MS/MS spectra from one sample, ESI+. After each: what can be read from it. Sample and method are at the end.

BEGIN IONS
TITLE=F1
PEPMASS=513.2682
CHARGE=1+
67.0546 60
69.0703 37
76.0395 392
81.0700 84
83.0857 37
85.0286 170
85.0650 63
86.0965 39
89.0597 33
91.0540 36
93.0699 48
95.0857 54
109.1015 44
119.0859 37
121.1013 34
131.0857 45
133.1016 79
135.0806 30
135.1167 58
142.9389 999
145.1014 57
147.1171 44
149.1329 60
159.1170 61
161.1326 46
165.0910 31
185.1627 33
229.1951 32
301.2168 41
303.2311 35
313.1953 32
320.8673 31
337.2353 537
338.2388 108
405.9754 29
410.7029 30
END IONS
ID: Losses from the precursor: C6H8O6 to 337.2353. Fragments with one fitting formula: 159.1170 C12H15+, 149.1329 C11H17+, 145.1014 C11H13+, 135.1167 C10H15+, 133.1016 C10H13+, 95.0857 C7H11+, 85.0650 C5H9O+, 85.0286 C4H5O2+, 81.0700 C6H9+, 76.0395 C2H6NO2+, 67.0546 C5H7+. No formula scored well. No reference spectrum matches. Eluted at 4.1 min.

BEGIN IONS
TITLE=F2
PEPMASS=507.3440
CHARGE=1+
67.0546 116 C5H7+
69.0702 42 C5H9+
71.0858 106 C5H11+
81.0700 238 C6H9+
83.0857 37
85.1013 102 C6H13+
93.0700 42 C7H9+
95.0856 241 C7H11+
97.1013 36
99.0805 110 C6H11O+
107.0856 50 C8H11+
109.1014 104 C8H13+
113.0962 114 C7H13O+
121.1014 65 C9H13+
123.1170 67 C9H15+
131.0858 30
133.1015 85 C10H13+
135.1171 59 C10H15+
137.1328 68 C10H17+
141.0185 75 C6H5O4+
147.1171 96 C11H15+
149.1326 69 C11H17+
161.1326 48 C12H17+
163.1481 69 C12H19+
165.1276 45 C11H17O+
167.1433 31
173.1328 38
179.1434 33
181.1589 37
243.2108 71 C18H27+
261.2213 105 C18H29O+
277.2163 31
279.2320 999 C18H31O2+
280.2353 116
297.2424 170 C18H33O3+
437.2535 33
END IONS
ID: [M+H]+ of C28H46N2O6; a weak lead is Asn-UDCA, CC(CCC(=O)NC(CC(N)=O)C(=O)O)C1CCC2C3C(O)CC4CC(O)CCC4(C)C3CCC12C or something close to it. This scan alone may not settle the call. (p = 0.57). Eluted at 4.1 min.

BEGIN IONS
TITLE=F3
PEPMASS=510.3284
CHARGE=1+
55.0548 108 C4H7+
57.0704 291 C4H9+
67.0546 151 C5H7+
69.0702 222 C5H9+
71.0858 209 C5H11+
81.0701 410 C6H9+
83.0857 425 C6H11+
95.0856 470 C7H11+
97.1013 410 C7H13+
107.0856 163 C8H11+
109.1014 310 C8H13+
111.1171 209 C8H15+
119.0859 113 C9H11+
121.1014 127 C9H13+
123.1170 210 C9H15+
125.1328 152 C9H17+
133.1015 218 C10H13+
135.1172 138 C10H15+
137.0964 96 C9H13O+
141.0186 346 C6H5O4+
147.1171 145 C11H15+
149.1325 104 C11H17+
151.1121 95 C10H15O+
155.1433 104 C10H19O+
161.1327 138 C12H17+
175.1483 135 C13H19+
189.1641 102 C14H21+
245.2265 406 C18H29+
246.2300 97
253.2529 101 C17H33O+
263.2373 479 C18H31O+
264.2403 95
281.2477 650 C18H33O2+
282.2516 111
299.2582 999 C18H35O3+
300.2618 140
END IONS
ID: C24H48NO10+; most likely C24H44O10 as [M+NH4]+. No structure assigned. This scan alone may not settle the call. (p = 0.83). Eluted at 4.4 min.

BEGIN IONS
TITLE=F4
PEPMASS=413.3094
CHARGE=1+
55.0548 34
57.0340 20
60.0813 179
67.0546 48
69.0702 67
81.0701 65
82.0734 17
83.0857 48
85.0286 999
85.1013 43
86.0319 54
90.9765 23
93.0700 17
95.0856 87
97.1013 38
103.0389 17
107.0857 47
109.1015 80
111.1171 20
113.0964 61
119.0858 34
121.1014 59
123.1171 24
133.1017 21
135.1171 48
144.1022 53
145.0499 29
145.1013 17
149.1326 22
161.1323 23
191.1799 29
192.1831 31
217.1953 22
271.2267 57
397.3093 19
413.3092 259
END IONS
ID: Fragments with one fitting formula: 144.1022 C7H14NO2+, 121.1014 C9H13+, 113.0964 C7H13O+, 109.1015 C8H13+, 95.0856 C7H11+, 85.0286 C4H5O2+, 81.0701 C6H9+, 69.0702 C5H9+, 60.0813 C3H10N+. Possible markers: 85.0286 (the acylcarnitine marker). No formula scored well. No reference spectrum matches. Eluted at 4.4 min.

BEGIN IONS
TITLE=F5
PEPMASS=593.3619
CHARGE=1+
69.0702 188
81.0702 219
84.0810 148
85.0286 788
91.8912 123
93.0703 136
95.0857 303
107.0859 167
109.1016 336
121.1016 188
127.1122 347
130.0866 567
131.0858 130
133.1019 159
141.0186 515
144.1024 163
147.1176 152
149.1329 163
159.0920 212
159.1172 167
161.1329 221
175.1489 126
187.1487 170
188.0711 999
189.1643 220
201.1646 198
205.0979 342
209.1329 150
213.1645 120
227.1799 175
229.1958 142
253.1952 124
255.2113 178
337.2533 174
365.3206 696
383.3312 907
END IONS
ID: Fragments with one fitting formula: 161.1329 C12H17+, 159.1172 C12H15+, 159.0920 C10H11N2+, 149.1329 C11H17+, 147.1176 C11H15+, 144.1024 C7H14NO2+, 141.0186 C6H5O4+, 133.1019 C10H13+, 131.0858 C10H11+, 130.0866 C6H12NO2+, 127.1122 C8H15O+, 121.1016 C9H13+, 109.1016 C8H13+, 107.0859 C8H11+, 95.0857 C7H11+, 93.0703 C7H9+, 85.0286 C4H5O2+, 84.0810 C5H10N+, 81.0702 C6H9+, 69.0702 C5H9+. Possible markers: 159.0920 (tryptophan immonium). Candidate ion formulas, none certain: C32H53N2O6S+ 0.12. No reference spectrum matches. Eluted at 4.5 min.

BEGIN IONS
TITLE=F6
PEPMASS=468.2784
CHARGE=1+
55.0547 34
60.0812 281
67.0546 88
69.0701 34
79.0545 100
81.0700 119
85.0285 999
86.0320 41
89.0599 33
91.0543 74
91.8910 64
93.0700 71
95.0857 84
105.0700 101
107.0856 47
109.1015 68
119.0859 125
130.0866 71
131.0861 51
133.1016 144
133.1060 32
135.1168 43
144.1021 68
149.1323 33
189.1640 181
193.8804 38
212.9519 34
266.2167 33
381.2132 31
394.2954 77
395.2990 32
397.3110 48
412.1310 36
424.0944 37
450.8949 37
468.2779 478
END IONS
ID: Candidate ion formulas, none certain: C25H42NO5S+ 0.89. Under C25H42NO5S+: peaks explained: 394.2954 C23H40NO4+, 189.1640 C14H21+, 144.1021 C7H14NO2+, 135.1168 C10H15+, 133.1016 C10H13+, 131.0861 C10H11+, 130.0866 C6H12NO2+, 119.0859 C9H11+, 109.1015 C8H13+, 107.0856 C8H11+, 105.0700 C8H9+, 95.0857 C7H11+, 93.0700 C7H9+, 91.0543 C7H7+, 85.0285 C4H5O2+, 81.0700 C6H9+, 79.0545 C6H7+, 67.0546 C5H7+, 60.0812 C3H10N+. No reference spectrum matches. Eluted at 4.6 min.

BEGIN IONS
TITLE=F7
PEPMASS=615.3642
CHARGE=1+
91.8925 105
140.8733 44
146.0604 685 C9H8NO+
162.0551 400 C9H8NO2+
163.0584 57
165.0914 167 C10H13O2+
190.0501 315 C10H8NO3+
207.8206 48
208.0608 999 C10H10NO4+
209.0641 97
249.1227 42
282.7322 46
299.1402 74 C17H19N2O3+
314.0060 48
355.2630 254 C24H35O2+
356.2673 78
END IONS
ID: Best ion formula, uncertain: C34H51N2O8+. Class: Steroids and steroid derivatives. (p = 0.65). Eluted at 4.8 min.

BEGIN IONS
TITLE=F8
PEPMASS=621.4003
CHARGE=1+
81.0701 40
83.0856 13
85.0286 22
91.8919 30
95.0856 38
103.0391 11
109.1014 41 C8H13+
111.1169 12
113.8644 12
121.1015 21
121.1176 11
126.0226 29
133.1017 16
135.1174 23
137.1329 25
141.0187 36
162.1127 280
165.0913 999 C10H13O2+
166.0947 125
177.0917 19
191.1800 17
205.1228 40 C13H17O2+
427.3577 29
END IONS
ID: Best ion formula, uncertain: C35H57O9+. Class: Prenol lipids. (p = 0.80). Eluted at 4.8 min.

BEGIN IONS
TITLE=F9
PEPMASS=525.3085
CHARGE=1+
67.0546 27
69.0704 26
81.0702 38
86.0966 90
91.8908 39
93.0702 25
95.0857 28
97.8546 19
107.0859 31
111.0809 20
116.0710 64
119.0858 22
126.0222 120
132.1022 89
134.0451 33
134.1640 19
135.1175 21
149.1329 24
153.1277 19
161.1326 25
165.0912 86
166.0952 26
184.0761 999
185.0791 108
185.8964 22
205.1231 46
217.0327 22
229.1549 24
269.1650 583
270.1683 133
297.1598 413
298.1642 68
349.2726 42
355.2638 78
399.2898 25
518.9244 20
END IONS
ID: Fragments with one fitting formula: 132.1022 C6H14NO2+, 116.0710 C5H10NO2+, 86.0966 C5H12N+. No formula scored well. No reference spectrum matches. Eluted at 4.9 min.

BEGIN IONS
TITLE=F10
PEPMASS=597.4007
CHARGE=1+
57.0340 62 C3H5O+
81.0700 151 C6H9+
93.0700 75 C7H9+
95.0857 139 C7H11+
107.0858 99 C8H11+
109.1013 120 C8H13+
113.0962 359 C7H13O+
121.1012 83 C9H13+
133.1016 101 C10H13+
135.1172 129 C10H15+
141.0185 326 C6H5O4+
147.1172 116 C11H15+
149.1328 92 C11H17+
159.1167 82 C12H15+
161.1328 128 C12H17+
162.1126 528
163.1485 147 C12H19+
173.1330 72 C13H17+
175.1484 165 C13H19+
187.1485 131 C14H19+
189.1642 201 C14H21+
201.1645 203 C15H21+
203.1800 99 C15H23+
215.1799 177 C16H23+
241.1948 132 C18H25+
243.2109 102 C18H27+
253.1953 60 C19H25+
255.2109 103 C19H27+
257.2265 65 C19H29+
297.2585 74 C22H33+
351.3047 999
352.3084 145
369.3154 858 C26H41O+
370.3186 121
385.3456 84
387.3253 74 C26H43O2+
END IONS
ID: C33H57O9+; most likely C33H56O9 as [M+H]+. No structure assigned. Class: Steroids and steroid derivatives. (p = 0.75). Eluted at 4.9 min.

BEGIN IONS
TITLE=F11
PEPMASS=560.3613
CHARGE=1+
52.9966 27
72.8856 24
81.0700 37
90.9768 60
104.0777 28
132.0074 35
149.0963 47 C10H13O+
150.1650 33
165.0079 37
165.0912 999 C10H13O2+
166.0945 94
220.9347 105
233.7669 33
245.0483 236 C10H13O5S+
246.0521 41
288.9224 100
312.0889 43
404.7270 36
END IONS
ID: C29H54NO7S+; most likely C29H50O7S as [M+NH4]+. No structure assigned. Class: Prenol lipids. This scan alone may not settle the call. (p = 0.85). Eluted at 5.4 min.
Possible structures for C29H50O7S [M+NH4]+ (probability): Cc1c(C)c2c(c(C)c1OS(=O)(=O)O)CCC(C)(CCCC(C)CCCC(C)(O)CCCC(C)(C)O)O2 (in silico) (0.12); other (0.88)

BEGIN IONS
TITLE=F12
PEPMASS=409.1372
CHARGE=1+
57.0705 35
67.0547 47 C5H7+
71.0859 34
81.0702 58 C6H9+
83.0858 21
84.0445 164 C4H6NO+
85.1013 34
89.0598 91
90.9767 103
91.8912 34
93.0702 26
95.0856 54 C7H11+
102.0551 167 C4H8NO2+
105.0702 28
116.0497 176 C8H6N+
117.0532 20
119.0862 19
121.1015 22
130.0502 423 C5H8NO3+
131.0734 153
132.0766 21
132.0811 113 C9H10N+
133.0863 60
134.0605 48
145.0262 32
146.0606 64
148.0607 475 C5H10NO4+
158.9641 21
173.0328 26
186.0529 999 C9H7F3N+ (piece *N=C(C)c1cccc(C(F)(F)F)c1)
187.0559 92
206.0816 190 C11H12NO3+ (piece *Cc1ccccc1C(=NOC)C(=O)OC)
220.9345 21
239.1488 32
263.2372 26
341.2062 31
END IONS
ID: Likely Trifloxystrobin, CON=C(C(=O)OC)c1ccccc1CON=C(C)c1cccc(C(F)(F)F)c1 (C20H19F3N2O4, [M+H]+). Class: Benzene and substituted derivatives. (p = 0.86). Eluted at 5.7 min.
Possible structures for C20H19F3N2O4 [M+H]+ (probability): Trifloxystrobin, CON=C(C(=O)OC)c1ccccc1CON=C(C)c1cccc(C(F)(F)F)c1 (0.86); other (0.14)

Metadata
Source: Homo sapiens
MS platform: Q Exactive
Preparation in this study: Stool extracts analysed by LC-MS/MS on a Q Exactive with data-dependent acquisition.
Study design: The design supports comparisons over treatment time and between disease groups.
This injection: clinical group: Crohn's disease; time: week 14; material: feces
Data set: Untargeted Metabolomics Samples UCSD
